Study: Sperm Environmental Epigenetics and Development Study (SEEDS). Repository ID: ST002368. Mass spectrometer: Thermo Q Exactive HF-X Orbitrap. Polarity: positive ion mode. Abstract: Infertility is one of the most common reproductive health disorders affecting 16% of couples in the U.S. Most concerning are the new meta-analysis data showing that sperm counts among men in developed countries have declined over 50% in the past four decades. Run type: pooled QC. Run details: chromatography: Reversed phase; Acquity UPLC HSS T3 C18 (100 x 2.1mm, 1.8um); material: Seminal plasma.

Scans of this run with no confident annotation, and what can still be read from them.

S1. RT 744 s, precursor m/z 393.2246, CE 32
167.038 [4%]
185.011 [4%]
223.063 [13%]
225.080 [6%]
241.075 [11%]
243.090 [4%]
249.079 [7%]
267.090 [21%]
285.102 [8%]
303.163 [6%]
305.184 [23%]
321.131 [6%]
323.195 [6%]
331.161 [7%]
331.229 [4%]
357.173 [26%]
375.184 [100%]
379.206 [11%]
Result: Ion formula probably C20H34NaO6+. This scan alone may not settle the call. Much of the strong signal is not assigned to this ion. The spectrum may be mixed.

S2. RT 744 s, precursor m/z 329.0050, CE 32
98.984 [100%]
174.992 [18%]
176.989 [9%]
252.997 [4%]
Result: Ion formula probably C9H19Cl3O4P+. The selected precursor is its M+2 isotope peak.

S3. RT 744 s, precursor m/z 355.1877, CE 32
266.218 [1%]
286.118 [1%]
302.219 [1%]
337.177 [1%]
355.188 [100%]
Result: Ion formula probably C20H28NaO4+.
Peak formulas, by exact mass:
286.118 C15H19NaO4+•
337.177 C20H26NaO3+
355.188 precursor
Chance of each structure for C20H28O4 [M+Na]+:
PGB3 (LMFA03010141), CCC=CCC(O)C=CC1=C(CC=CCCCC(=O)O)C(=O)CC1 (0.14)
CCC=CCC(O)C=CC1=CCC(=O)C1CC=CCCCC(=O)O (0.03)
something else (0.83)

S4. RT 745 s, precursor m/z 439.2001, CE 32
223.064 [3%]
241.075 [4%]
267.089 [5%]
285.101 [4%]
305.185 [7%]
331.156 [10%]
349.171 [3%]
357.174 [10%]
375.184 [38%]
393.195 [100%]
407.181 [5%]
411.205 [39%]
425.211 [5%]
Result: Mass differences fit CO to 411.205, CH2O2 to 393.195, CH2O2 + H2O to 375.184. No confident formula. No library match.

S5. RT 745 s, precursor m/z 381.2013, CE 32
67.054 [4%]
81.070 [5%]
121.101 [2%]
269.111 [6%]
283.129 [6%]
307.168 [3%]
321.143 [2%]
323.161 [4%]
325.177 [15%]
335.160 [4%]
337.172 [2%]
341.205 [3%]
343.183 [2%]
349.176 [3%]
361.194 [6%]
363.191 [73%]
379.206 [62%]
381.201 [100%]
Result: Mass differences fit H2O to 363.191. Fragments with one fitting formula: 81.070 C6H9+, 67.054 C5H7+. No confident formula. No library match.

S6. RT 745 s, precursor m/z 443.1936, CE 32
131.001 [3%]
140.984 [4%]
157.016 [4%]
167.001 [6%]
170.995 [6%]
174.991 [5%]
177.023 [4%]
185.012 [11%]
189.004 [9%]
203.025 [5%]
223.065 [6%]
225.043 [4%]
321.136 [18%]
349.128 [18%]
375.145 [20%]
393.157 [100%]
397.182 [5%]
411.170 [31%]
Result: Ranked ion formulas (unconfirmed): C21H32ClN2O6+ 0.24. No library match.

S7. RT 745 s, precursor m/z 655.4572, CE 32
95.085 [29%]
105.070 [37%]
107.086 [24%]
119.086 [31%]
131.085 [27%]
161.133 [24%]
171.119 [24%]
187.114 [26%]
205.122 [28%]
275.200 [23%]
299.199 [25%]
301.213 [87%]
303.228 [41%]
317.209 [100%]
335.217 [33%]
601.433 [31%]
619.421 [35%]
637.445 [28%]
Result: Ion formula probably C40H63O7+.

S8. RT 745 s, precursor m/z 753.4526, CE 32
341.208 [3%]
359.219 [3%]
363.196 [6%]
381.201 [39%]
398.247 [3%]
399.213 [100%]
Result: No confident formula. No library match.

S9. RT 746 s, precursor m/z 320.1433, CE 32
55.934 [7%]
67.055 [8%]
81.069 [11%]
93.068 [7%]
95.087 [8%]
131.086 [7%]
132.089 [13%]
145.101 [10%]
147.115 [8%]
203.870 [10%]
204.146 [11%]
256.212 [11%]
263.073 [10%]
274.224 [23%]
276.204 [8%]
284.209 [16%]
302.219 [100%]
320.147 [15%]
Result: Fragments with one fitting formula: 145.101 C11H13+, 131.086 C10H11+, 67.055 C5H7+. No confident formula. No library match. The spectrum may be mixed.

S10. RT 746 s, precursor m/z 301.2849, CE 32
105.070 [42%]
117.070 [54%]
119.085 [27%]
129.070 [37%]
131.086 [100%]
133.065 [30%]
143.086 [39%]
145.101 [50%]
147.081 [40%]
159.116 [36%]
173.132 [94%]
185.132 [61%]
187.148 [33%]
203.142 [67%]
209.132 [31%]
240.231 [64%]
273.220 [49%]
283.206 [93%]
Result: Ion formula probably C17H37N2O2+. The spectrum may be mixed.

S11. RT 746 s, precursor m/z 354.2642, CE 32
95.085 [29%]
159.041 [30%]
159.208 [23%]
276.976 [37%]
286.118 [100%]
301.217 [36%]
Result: Ion formula probably C20H36NO4+. The spectrum may be mixed.

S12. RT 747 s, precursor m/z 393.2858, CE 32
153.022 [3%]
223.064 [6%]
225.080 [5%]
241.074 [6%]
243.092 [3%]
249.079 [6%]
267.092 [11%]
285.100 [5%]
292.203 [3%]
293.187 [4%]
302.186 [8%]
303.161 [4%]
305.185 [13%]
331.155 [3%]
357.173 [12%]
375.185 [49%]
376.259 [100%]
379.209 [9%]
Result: Tentatively CC(C)(C)C(=O)Nc1cc(NC(=O)C(C)(C)C)cc(NC(=O)C(C)(C)C)c1 (C21H33N3O3, [M+NH4]+). Likely class: Benzene and substituted derivatives. This scan alone may not settle the call. The spectrum may be mixed.
Peak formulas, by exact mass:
293.187 C16H25N2O3+
376.259 C21H34N3O3+
Chance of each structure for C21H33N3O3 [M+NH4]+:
CC(C)(C)C(=O)Nc1cc(NC(=O)C(C)(C)C)cc(NC(=O)C(C)(C)C)c1 (0.61)
N-[3,5-bis(2-methylbutanoylamino)phenyl]-2-methylbutanamide, CCC(C)C(=O)Nc1cc(NC(=O)C(C)CC)cc(NC(=O)C(C)CC)c1 (0.04)
something else (0.35)

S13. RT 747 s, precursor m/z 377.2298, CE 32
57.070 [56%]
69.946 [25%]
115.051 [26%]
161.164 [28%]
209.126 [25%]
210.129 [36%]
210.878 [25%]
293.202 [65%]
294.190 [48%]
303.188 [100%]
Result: Ion formula C20H34NaO5+; adduct and structure open. This scan alone may not settle the call.

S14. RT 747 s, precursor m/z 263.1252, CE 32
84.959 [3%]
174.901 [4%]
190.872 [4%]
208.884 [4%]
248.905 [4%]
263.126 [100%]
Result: Reads as inorganic or metal-containing ion. The spectrum may be mixed.

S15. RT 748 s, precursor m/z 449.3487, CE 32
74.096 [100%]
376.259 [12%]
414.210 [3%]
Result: Ranked ion formulas (unconfirmed): C25H45N4O3+ 0.78. The first would be C25H44N4O3 as [M+H]+. Under C25H45N4O3+: fragments: 376.259 C21H34N3O3+, 74.096 C4H12N+. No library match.

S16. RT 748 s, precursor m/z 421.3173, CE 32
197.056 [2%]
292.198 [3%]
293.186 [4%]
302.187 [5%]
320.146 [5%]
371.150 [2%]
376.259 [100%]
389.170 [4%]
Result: Mass differences fit C2H7N to 376.259. Ranked ion formulas (unconfirmed): C23H41N4O3+ 0.39. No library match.

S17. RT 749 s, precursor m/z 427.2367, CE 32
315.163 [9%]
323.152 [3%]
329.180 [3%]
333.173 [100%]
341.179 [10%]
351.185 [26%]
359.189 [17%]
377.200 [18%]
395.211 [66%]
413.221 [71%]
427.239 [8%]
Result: Mass differences fit CH4O to 395.211. Ranked ion formulas (unconfirmed): C19H41O6P2+ 0.69. The first would be C19H40O6P2 as [M+H]+. Under C19H41O6P2+: main product ions: 413.221 C18H39O6P2+, 395.211 C18H37O5P2+, 377.200 C18H35O4P2+, 359.189 C18H33O3P2+, 351.185 C16H33O4P2+, 333.173 C16H31O3P2+. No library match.

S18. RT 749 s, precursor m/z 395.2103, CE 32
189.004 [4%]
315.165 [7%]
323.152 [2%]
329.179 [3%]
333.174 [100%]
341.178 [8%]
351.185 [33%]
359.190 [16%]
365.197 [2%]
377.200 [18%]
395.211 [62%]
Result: Mass differences fit H2O to 377.200, 2 H2O to 359.190. No confident formula. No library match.

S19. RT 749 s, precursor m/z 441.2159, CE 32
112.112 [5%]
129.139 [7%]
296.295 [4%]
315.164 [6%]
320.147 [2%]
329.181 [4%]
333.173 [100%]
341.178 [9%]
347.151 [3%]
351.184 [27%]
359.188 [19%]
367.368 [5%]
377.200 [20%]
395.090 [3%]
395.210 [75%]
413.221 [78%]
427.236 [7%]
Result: Mass differences fit CO to 413.221, CH2O2 to 395.210, CH2O2 + H2O to 377.200. Fragments with one fitting formula: 129.139 C7H17N2+. Ranked ion formulas (unconfirmed): C22H34ClN2O5+ 0.19. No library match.

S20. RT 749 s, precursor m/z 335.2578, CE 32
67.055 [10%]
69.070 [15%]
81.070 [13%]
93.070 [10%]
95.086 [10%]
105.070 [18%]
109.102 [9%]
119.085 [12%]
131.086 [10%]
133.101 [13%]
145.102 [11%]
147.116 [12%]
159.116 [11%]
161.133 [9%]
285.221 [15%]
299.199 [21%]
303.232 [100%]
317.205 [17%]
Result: Mass differences fit CH4O to 303.232. Ranked ion formulas (unconfirmed): C21H35O3+ 0.82. Under C21H35O3+: main product ions: 303.232 C20H31O2+, 285.221 C20H29O+, 161.133 C12H17+, 159.116 C12H15+, 147.116 C11H15+, 145.102 C11H13+, 133.101 C10H13+, 131.086 C10H11+, 119.085 C9H11+, 109.102 C8H13+, 105.070 C8H9+, 95.086 C7H11+, 93.070 C7H9+, 81.070 C6H9+, 69.070 C5H9+, 67.055 C5H7+. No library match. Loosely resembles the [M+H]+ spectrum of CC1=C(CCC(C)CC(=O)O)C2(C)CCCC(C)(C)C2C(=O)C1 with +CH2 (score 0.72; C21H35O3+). The spectrum may be mixed.

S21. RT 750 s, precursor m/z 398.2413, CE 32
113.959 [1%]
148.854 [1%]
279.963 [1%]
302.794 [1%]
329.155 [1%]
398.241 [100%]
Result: Ion formula C21H33N3NaO3+; adduct and structure open. Another ion of the same compound would help confirm this.

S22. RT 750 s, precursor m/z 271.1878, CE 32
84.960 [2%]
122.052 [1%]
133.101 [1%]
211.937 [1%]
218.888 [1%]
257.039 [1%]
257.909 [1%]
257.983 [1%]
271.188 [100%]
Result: Ion formula probably C19H25O+. The selected precursor is its M+2 isotope peak.

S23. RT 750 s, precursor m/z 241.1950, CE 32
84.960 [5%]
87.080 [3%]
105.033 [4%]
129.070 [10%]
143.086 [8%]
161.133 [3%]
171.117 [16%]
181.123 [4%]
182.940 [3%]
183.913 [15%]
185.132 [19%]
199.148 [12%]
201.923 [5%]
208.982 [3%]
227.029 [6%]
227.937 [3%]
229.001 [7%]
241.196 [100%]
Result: Ion formula probably C18H25+.
Peak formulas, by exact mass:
129.070 C10H9+
143.086 C11H11+
161.133 C12H17+
171.117 C13H15+
185.132 C14H17+
199.148 C15H19+
241.196 precursor

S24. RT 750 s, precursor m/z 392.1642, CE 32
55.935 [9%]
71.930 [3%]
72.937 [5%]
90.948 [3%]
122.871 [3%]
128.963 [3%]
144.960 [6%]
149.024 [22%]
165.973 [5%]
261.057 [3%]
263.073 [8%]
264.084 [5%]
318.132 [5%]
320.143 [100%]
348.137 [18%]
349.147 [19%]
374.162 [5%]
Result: Ranked ion formulas (unconfirmed): C19H26N3O4S+ 0.31. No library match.

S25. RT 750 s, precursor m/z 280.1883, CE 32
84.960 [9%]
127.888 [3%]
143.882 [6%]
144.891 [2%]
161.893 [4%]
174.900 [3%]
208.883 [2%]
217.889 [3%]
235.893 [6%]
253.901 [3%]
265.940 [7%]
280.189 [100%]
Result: Reads as inorganic or metal-containing ion.
